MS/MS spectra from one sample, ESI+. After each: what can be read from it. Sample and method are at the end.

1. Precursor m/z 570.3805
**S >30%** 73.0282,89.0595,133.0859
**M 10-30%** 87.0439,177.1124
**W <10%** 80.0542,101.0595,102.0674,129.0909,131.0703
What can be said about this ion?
Small ions: 101.0595 C5H9O2+, 89.0595 C4H9O2+, 87.0439 C4H7O2+, 73.0282 C3H5O2+. Commonly read as 89.0595 (polyethylene glycol unit), though other structures fit. No formula scored well. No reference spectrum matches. It comes off at 7.7 min.

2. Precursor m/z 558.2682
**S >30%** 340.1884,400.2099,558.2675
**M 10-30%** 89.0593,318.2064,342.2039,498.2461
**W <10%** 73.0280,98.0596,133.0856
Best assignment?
Tentatively Thailanstatin A, CC(=O)OC(C)C=CC(=O)NC1CC(C)C(CC=C(C)C=CC2OC(CC(=O)O)CC3(CO3)C2O)OC1C or a related isomer (C28H41NO9, [M+Na]+). It comes off at 7.9 min.
Chance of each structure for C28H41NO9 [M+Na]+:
- Thailanstatin A, CC(=O)OC(C)C=CC(=O)NC1CC(C)C(CC=C(C)C=CC2OC(CC(=O)O)CC3(CO3)C2O)OC1C (0.18)
- CC(=O)OC(C)C=CC(=O)NC1CC(C)C(CC=C(C)C=CC2CC3(CO3)CC(O)(CC(=O)O)O2)OC1C (0.08)
- not listed (0.74)
Peaks:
- 558.2675 C28H41NNaO9+ (precursor)
- 498.2461 C26H37NNaO7+ (loss of C2H4O2)
- 400.2099 C21H31NNaO5+ (loss of C7H10O4)
- 342.2039 C19H29NNaO3+
- 340.1884 C19H27NNaO3+
- 318.2064 C19H28NO3+
- 98.0596 C5H8NO+
- 89.0593 C4H9O2+
- 73.0280 C3H5O2+

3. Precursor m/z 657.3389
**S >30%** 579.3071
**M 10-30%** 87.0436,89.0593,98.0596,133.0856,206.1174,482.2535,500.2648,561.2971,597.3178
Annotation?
Best ion formula, uncertain: C35H49N2O10+. It comes off at 7.8 min.
Peaks:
- 597.3178 C33H45N2O8+ (loss of C2H4O2)
- 579.3071 C33H43N2O7+ (loss of C2H6O3)
- 561.2971 C33H41N2O6+ (loss of C2H8O4)
- 500.2648 C28H38NO7+ (loss of C7H11NO3)
- 482.2535 C28H36NO6+ (loss of C7H13NO4)
- 206.1174 C12H16NO2+
- 98.0596 C5H8NO+
- 87.0436 C4H7O2+

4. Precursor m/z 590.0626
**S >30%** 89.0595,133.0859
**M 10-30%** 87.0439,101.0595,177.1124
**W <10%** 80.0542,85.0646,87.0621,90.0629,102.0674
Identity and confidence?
Small ions: 101.0595 C5H9O2+, 89.0595 C4H9O2+, 87.0439 C4H7O2+, 85.0646 C5H9O+. Commonly read as 89.0595 (polyethylene glycol unit), though other structures fit. Tentative formulas, best first: C21H20NO19+ 0.49. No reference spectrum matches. It comes off at 7.9 min.

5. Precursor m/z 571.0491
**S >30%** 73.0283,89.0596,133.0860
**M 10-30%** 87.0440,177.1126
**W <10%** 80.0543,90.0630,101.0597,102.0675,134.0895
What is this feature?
Small ions: 101.0597 C5H9O2+, 89.0596 C4H9O2+, 87.0440 C4H7O2+, 73.0283 C3H5O2+. Commonly read as 89.0596 (polyethylene glycol unit), though other structures fit. Tentative formulas, best first: C23H20ClO15+ 0.15; C15H25O19P2+ 0.13. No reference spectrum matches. It comes off at 7.7 min.

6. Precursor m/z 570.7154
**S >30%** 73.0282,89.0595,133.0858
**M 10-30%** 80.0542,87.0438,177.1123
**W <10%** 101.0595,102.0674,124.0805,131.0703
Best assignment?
Small ions: 89.0595 C4H9O2+, 87.0438 C4H7O2+, 73.0282 C3H5O2+. Commonly read as 89.0595 (polyethylene glycol unit), though other structures fit. No formula scored well. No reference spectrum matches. It comes off at 7.7 min.

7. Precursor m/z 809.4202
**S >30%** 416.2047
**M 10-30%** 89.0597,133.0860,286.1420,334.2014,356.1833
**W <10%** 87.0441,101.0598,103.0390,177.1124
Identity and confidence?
Tentatively Spliceostatin G, CC(=O)OC(C)C=CC(=O)NC1CC(C)C(CC=C(C)C=CC(=O)O)OC1C (C21H31NO6, [2M+Na]+). Another ion of the same compound would help confirm this. It comes off at 7.8 min.
Peaks:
- 416.2047 C21H31NNaO6+
- 356.1833 C19H27NNaO4+
- 334.2014 C19H28NO4+
- 286.1420 C15H21NNaO3+
- 103.0390 C4H7O3+
- 87.0441 C4H7O2+

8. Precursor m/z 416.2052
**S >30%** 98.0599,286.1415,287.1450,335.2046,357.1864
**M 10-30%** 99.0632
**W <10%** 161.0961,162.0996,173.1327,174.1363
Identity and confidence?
Ion formula C21H31NNaO6+; adduct and structure open. Another ion of the same compound would help confirm this. It comes off at 7.8 min.

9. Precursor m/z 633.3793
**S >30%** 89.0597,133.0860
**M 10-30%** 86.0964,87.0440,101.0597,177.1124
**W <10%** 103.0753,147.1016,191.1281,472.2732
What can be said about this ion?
Small ions: 147.1016 C7H15O3+, 103.0753 C5H11O2+, 101.0597 C5H9O2+, 89.0597 C4H9O2+, 87.0440 C4H7O2+, 86.0964 C5H12N+. Commonly read as 89.0597 (polyethylene glycol unit), 86.0964 (leucine or isoleucine immonium), though other structures fit. No formula scored well. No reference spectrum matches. It comes off at 7.9 min.

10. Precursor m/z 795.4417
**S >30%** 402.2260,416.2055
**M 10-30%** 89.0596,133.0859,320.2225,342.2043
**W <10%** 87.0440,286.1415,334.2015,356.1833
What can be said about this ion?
Small ions: 89.0596 C4H9O2+, 87.0440 C4H7O2+. Commonly read as 89.0596 (polyethylene glycol unit), though other structures fit. No formula scored well. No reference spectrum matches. It comes off at 7.8 min.

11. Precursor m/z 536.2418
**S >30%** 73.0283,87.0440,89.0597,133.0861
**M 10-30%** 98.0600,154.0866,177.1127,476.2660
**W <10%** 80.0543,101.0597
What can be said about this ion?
Likely formula C28H40ClNO8 ([M+H-H2O]+, ion C28H39ClNO7+). This scan alone may not settle the call. It comes off at 7.7 min.
Peaks:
- 476.2660 C26H38NO7+ (loss of C2HCl)
- 154.0866 C8H12NO2+
- 101.0597 C5H9O2+
- 98.0600 C5H8NO+
- 87.0440 C4H7O2+
- 73.0283 C3H5O2+

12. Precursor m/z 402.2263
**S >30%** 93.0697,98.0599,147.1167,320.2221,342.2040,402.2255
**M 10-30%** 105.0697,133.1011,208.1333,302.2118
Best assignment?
Likely formula C21H33NO5 ([M+Na]+, ion C21H33NNaO5+). Another ion of the same compound would help confirm this. It comes off at 7.9 min.
Peaks:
- 402.2255 C21H33NNaO5+ (precursor)
- 342.2040 C19H29NNaO3+ (loss of C2H4O2)
- 320.2221 C19H30NO3+ (loss of C2H3NaO2)
- 302.2118 C19H28NO2+ (loss of C2H5NaO3)
- 208.1333 C12H18NO2+ (loss of C9H15NaO3)
- 147.1167 C11H15+
- 105.0697 C8H9+
- 98.0599 C5H8NO+
- 93.0697 C7H9+

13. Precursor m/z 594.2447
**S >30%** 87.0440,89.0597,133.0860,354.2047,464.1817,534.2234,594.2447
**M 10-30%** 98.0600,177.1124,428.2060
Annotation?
Likely formula C28H42ClNO9 ([M+Na]+, ion C28H42ClNNaO9+). This scan alone may not settle the call. It comes off at 7.7 min.
Chance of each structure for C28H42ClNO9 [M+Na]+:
- Thailanstatin B, CC(=O)OC(C)C=CC(=O)NC1CC(C)C(CC=C(C)C=CC2OC(CC(=O)O)CC(O)(CCl)C2O)OC1C (0.34)
- not listed (0.66)
Peaks:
- 594.2447 C28H42ClNNaO9+ (precursor)
- 534.2234 C26H38ClNNaO7+ (loss of C2H4O2)
- 177.1124 C8H17O4+
- 98.0600 C5H8NO+
- 89.0597 C4H9O2+
- 87.0440 C4H7O2+

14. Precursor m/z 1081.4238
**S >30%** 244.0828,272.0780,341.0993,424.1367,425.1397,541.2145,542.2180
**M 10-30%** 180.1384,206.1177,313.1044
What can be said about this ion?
The ion at 541.2145 would be the monomer if this is a proton-bound dimer. No formula scored well. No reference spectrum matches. It comes off at 7.7 min.

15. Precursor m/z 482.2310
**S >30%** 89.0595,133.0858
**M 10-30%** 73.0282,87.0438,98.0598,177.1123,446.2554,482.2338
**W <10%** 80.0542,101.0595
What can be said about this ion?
Small ions: 98.0598 C5H8NO+, 89.0595 C4H9O2+, 87.0438 C4H7O2+, 73.0282 C3H5O2+. Commonly read as 89.0595 (polyethylene glycol unit), though other structures fit. Tentative formulas, best first: C24H37NO7P+ 0.38. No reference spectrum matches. It comes off at 7.7 min.

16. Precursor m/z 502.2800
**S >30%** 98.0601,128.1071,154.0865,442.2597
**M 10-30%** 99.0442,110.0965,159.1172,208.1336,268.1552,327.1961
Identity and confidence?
Tentatively CC(=O)OC(C)C=CC(=O)NC1CC(C)C(CC=C(C)C=CC2OC(CC=O)CC3(CO3)C2O)OC1C or a related isomer (C28H41NO8, [M+H-H2O]+). It comes off at 8.0 min.
Chance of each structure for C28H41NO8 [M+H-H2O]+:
- Thailanstatin D, CC(=O)OC(C)C=CC(=O)NC1CC(C)C(CC=C(C)C=CC2CC3(CO3)CC(CC(=O)O)O2)OC1C (0.19)
- CC(=O)OC(C)C=CC(=O)NC1CC(C)C(CC=C(C)C=CC2OC(CC=O)CC3(CO3)C2O)OC1C (0.07)
- Spliceostatin D, C=C1CC(CC(=O)O)OC(C=CC(C)=CCC2OC(C)C(NC(=O)C=CC(C)OC(C)=O)CC2C)C1O (0.06)
- not listed (0.68)
Peaks:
- 442.2597 C26H36NO5+ (loss of C2H4O2)
- 327.1961 C21H27O3+ (loss of C7H13NO4)
- 268.1552 C14H22NO4+
- 208.1336 C12H18NO2+
- 159.1172 C12H15+
- 154.0865 C8H12NO2+
- 128.1071 C7H14NO+
- 110.0965 C7H12N+
- 99.0442 C5H7O2+
- 98.0601 C5H8NO+

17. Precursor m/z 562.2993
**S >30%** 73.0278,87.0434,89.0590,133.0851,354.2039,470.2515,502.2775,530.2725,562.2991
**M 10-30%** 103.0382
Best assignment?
Likely formula C28H45NO9 ([M+Na]+, ion C28H45NNaO9+). This scan alone may not settle the call. It comes off at 7.8 min.
Chance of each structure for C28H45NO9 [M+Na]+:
- COC1(C)CC(O)(CO)C(O)C(C=CC(C)=CCC2OC(C)C(NC(=O)C=CC(C)OC(C)=O)CC2C)O1 (in silico) (0.15)
- CCC(=O)OC(C)C=CC(=O)NC1CC(C)C(CC=C(C)C=CC2OC(C)(O)CC(O)(CO)C2O)OC1C (in silico) (0.04)
- CC(=O)OCC1(O)C(O)C(C=CC(C)=CCC2OC(C)C(NC(=O)C=CC(C)C)CC2C)OC(C)(O)C1O (0.03)
- not listed (0.78)
Peaks:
- 562.2991 C28H45NNaO9+ (precursor)
- 530.2725 C27H41NNaO8+ (loss of CH4O)
- 502.2775 C26H41NNaO7+ (loss of C2H4O2)
- 470.2515 C25H37NNaO6+ (loss of C3H8O3)
- 354.2039 C20H29NNaO3+
- 103.0382 C4H7O3+
- 89.0590 C4H9O2+
- 87.0434 C4H7O2+
- 73.0278 C3H5O2+

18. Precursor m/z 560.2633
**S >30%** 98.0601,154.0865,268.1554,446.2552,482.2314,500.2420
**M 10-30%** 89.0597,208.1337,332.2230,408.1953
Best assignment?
Likely formula C27H42ClNO9 ([M+H]+, ion C27H43ClNO9+). Class: Fatty Acyls. It comes off at 7.6 min.
Chance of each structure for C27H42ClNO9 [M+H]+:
- CC(=O)OC(C)C=CC(=O)NC1CC(C)C(CC=C(C)C=CC2OC(C)(O)C(O)C(O)(CCl)C2O)OC1C (in silico) (0.10)
- not listed (0.90)
Peaks:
- 500.2420 C25H39ClNO7+ (loss of C2H4O2)
- 482.2314 C25H37ClNO6+ (loss of C2H6O3)
- 446.2552 C25H36NO6+ (loss of C2H7ClO3)
- 408.1953 C22H31ClNO4+ (loss of C5H12O5)
- 332.2230 C20H30NO3+
- 268.1554 C14H22NO4+
- 208.1337 C12H18NO2+
- 154.0865 C8H12NO2+
- 98.0601 C5H8NO+
- 89.0597 C4H9O2+

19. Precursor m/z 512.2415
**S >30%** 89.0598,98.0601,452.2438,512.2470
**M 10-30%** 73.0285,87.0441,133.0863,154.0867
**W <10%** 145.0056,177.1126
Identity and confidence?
Small ions: 154.0867 C8H12NO2+, 98.0601 C5H8NO+, 89.0598 C4H9O2+, 87.0441 C4H7O2+, 73.0285 C3H5O2+. Commonly read as 89.0598 (polyethylene glycol unit), though other structures fit. No formula scored well. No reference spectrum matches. It comes off at 7.7 min.

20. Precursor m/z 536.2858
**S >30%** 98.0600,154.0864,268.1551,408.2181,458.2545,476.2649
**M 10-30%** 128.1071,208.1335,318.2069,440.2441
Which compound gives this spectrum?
Tentatively Thailanstatin A, CC(=O)OC(C)C=CC(=O)NC1CC(C)C(CC=C(C)C=CC2OC(CC(=O)O)CC3(CO3)C2O)OC1C or a related isomer (C28H41NO9, [M+H]+). It comes off at 7.9 min.
Chance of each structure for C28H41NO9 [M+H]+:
- Thailanstatin A, CC(=O)OC(C)C=CC(=O)NC1CC(C)C(CC=C(C)C=CC2OC(CC(=O)O)CC3(CO3)C2O)OC1C (0.26)
- not listed (0.74)
Peaks:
- 476.2649 C26H38NO7+ (loss of C2H4O2)
- 458.2545 C26H36NO6+ (loss of C2H6O3)
- 440.2441 C26H34NO5+ (loss of C2H8O4)
- 408.2181 C25H30NO4+ (loss of C3H12O5)
- 318.2069 C19H28NO3+
- 268.1551 C14H22NO4+
- 208.1335 C12H18NO2+
- 154.0864 C8H12NO2+
- 128.1071 C7H14NO+
- 98.0600 C5H8NO+

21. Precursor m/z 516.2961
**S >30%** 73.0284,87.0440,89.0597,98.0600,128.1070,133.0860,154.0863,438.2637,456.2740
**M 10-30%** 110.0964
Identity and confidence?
Tentatively CC(=O)CC1CC2(CO2)C(O)C(C=CC(C)=CCC2OC(C)C(NC(=O)C=CC(C)OC(C)=O)CC2C)O1 or a related isomer (C29H43NO8, [M+H-H2O]+). It comes off at 7.8 min.
Peaks:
- 456.2740 C27H38NO5+ (loss of C2H4O2)
- 438.2637 C27H36NO4+ (loss of C2H6O3)
- 154.0863 C8H12NO2+
- 128.1070 C7H14NO+
- 110.0964 C7H12N+
- 98.0600 C5H8NO+
- 87.0440 C4H7O2+
- 73.0284 C3H5O2+

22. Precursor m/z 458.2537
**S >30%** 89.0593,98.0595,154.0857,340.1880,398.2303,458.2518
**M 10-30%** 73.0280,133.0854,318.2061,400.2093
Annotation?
Best ion formula, uncertain: C26H36NO6+. Another ion of the same compound would help confirm this. It comes off at 7.9 min.
Peaks:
- 458.2518 C26H36NO6+ (precursor)
- 340.1880 C18H28O6+•
- 318.2061 C19H28NO3+ (loss of C7H8O3)
- 154.0857 C8H12NO2+
- 98.0595 C5H8NO+
- 73.0280 C3H5O2+

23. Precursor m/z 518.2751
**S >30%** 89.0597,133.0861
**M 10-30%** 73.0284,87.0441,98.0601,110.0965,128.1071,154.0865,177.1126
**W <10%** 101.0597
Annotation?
Likely formula C28H39NO8 ([M+H]+, ion C28H40NO8+). It comes off at 7.9 min.
Peaks:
- 154.0865 C8H12NO2+
- 128.1071 C7H14NO+
- 110.0965 C7H12N+
- 101.0597 C5H9O2+
- 98.0601 C5H8NO+
- 87.0441 C4H7O2+
- 73.0284 C3H5O2+

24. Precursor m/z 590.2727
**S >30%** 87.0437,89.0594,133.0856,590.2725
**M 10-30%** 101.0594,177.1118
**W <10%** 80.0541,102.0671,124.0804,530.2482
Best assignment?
Small ions: 89.0594 C4H9O2+, 87.0437 C4H7O2+. Commonly read as 89.0594 (polyethylene glycol unit), though other structures fit. No formula scored well. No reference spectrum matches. It comes off at 8.0 min.

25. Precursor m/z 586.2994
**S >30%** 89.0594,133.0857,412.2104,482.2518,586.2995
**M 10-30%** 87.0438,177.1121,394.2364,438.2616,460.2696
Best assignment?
Likely formula C30H45NO9 ([M+Na]+, ion C30H45NNaO9+). This scan alone may not settle the call. It comes off at 7.7 min.
Chance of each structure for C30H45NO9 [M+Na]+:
- COC(=O)CC1CC2(CO2)C(OC)C(C=CC(C)=CCC2OC(C)C(NC(=O)C=CC(C)OC(C)=O)CC2C)O1 (0.07)
- COC1(C)CC2(CO2)C(OC(C)=O)C(C=CC(C)=CCC2OC(C)C(NC(=O)C=CC(C)OC(C)=O)CC2C)O1 (0.07)
- not listed (0.86)
Peaks:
- 586.2995 C30H45NNaO9+ (precursor)
- 482.2518 C26H37NNaO6+ (loss of C4H8O3)
- 460.2696 C26H38NO6+ (loss of C4H7NaO3)
- 438.2616 C25H37NNaO4+ (loss of C5H8O5)
- 177.1121 C8H17O4+
- 89.0594 C4H9O2+
- 87.0438 C4H7O2+

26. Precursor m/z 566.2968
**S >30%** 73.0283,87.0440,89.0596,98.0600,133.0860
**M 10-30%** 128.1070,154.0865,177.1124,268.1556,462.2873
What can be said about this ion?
Best ion formula, uncertain: C29H44NO10+. It comes off at 7.8 min.
Peaks:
- 462.2873 C26H40NO6+ (loss of C3H4O4)
- 268.1556 C14H22NO4+
- 177.1124 C8H17O4+
- 154.0865 C8H12NO2+
- 128.1070 C7H14NO+
- 98.0600 C5H8NO+
- 89.0596 C4H9O2+
- 87.0440 C4H7O2+
- 73.0283 C3H5O2+

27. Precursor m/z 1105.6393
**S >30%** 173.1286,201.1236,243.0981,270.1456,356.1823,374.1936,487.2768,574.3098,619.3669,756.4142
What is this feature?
Small ions: 173.1286 C8H17N2O2+. No formula scored well. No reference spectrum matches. It comes off at 7.6 min.

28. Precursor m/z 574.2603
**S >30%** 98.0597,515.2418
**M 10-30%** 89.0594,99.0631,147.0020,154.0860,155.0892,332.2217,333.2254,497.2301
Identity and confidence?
Small ions: 89.0594 C4H9O2+. No formula scored well. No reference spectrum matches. It comes off at 7.7 min.

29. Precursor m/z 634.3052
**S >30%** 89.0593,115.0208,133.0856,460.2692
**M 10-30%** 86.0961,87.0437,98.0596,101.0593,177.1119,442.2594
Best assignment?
Small ions: 89.0593 C4H9O2+, 87.0437 C4H7O2+, 86.0961 C5H12N+. Commonly read as 89.0593 (polyethylene glycol unit), though other structures fit. Tentative formulas, best first: C33H48NO9S+ 0.44. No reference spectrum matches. It comes off at 7.9 min.

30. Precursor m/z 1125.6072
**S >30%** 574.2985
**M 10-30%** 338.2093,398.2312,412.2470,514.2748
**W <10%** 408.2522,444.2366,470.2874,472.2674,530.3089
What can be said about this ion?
Ion formula C58H90N2NaO18+; adduct and structure open. Another ion of the same compound would help confirm this. Some main peaks are unassigned, so the spectrum may be mixed. It comes off at 8.0 min.

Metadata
Organism: Burkholderia
Mass spectrometer: Orbitrap ID-X
Study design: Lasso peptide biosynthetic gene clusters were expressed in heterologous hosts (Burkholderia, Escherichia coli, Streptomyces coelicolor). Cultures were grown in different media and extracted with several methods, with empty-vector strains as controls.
Run details: method: Orbitrap ID-X LC-MS/MS; extract: XAD resin
Project: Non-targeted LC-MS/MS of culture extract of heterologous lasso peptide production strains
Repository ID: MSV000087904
